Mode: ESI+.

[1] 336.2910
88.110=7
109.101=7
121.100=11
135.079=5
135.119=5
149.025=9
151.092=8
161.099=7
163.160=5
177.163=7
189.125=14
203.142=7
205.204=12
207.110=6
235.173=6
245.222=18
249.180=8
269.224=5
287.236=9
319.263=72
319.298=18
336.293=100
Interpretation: Candidate ion formulas, none certain: C21H38NO2+, score 0.61. Assuming C21H38NO2+: main product ions: 319.263 C21H35O2+, 287.236 C20H31O+, 177.163 C13H21+, 121.100 C9H13+, 109.101 C8H13+. Retention time: 239 s.

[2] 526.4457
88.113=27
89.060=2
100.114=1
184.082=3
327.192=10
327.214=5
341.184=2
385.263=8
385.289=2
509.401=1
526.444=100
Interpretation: By mass alone: 89.060 C4H9O2+, 88.113 C5H14N+. Retention time: 240 s.

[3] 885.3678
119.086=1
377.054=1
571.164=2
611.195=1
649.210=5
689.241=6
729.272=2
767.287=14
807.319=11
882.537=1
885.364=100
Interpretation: Precursor loses C6H6 to 807.319. By mass alone: 119.086 C9H11+. Retention time: 245 s.

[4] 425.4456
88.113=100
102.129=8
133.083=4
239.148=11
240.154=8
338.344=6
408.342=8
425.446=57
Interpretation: Candidate ion formulas, none certain: C27H57N2O+, score 0.20. By mass alone: 102.129 C6H16N+, 88.113 C5H14N+. Retention time: 250 s.

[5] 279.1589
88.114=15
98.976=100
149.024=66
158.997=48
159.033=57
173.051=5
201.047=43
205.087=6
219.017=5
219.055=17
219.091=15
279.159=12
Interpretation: Reads as calcium adduct ion (CaC10H27N2O4+). Estimated probability 0.73. Retention time: 256 s.

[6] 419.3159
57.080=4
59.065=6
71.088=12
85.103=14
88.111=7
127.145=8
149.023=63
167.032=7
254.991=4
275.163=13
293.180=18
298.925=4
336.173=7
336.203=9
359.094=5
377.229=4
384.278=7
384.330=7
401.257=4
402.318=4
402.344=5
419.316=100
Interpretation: Likely formula C26H42O4 ([M+H]+, ion C26H43O4+). Retention time: 259 s.

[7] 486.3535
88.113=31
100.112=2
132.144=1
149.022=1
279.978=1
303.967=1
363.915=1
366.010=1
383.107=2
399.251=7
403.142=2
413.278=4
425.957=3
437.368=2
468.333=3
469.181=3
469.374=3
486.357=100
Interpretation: Best ion formula, uncertain: C28H49NNaO4+. Another ion of the same compound would help confirm this. Estimated probability 0.69. Retention time: 260 s.
Peak assignments: 88.113 = C5H14N+; 100.112 = C6H14N+; 399.251 = C23H36NaO4+ loss of C5H13N; 486.357 = precursor

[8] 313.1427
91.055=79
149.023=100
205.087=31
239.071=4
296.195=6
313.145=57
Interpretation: [M+H]+ of C19H20O4; probably Benzyl butyl phthalate, CCCCOC(=O)c1ccccc1C(=O)OCc1ccccc1 or a near isomer. Likely class: Benzene and substituted derivatives. Estimated probability 0.80. Retention time: 266 s.
Possible structures for C19H20O4 [M+H]+ (probability): 44% Benzyl butyl phthalate, CCCCOC(=O)c1ccccc1C(=O)OCc1ccccc1; 56% not listed
Peak assignments: 91.055 = C7H7+; 149.023 = C8H5O3+; 205.087 = C12H13O3+; 239.071 = C15H11O3+ loss of C4H10O; 313.145 = precursor

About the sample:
Organism: Mus musculus
Genotype: db/m
Health: control
Material: retina
Enos background: +/+
Dataset: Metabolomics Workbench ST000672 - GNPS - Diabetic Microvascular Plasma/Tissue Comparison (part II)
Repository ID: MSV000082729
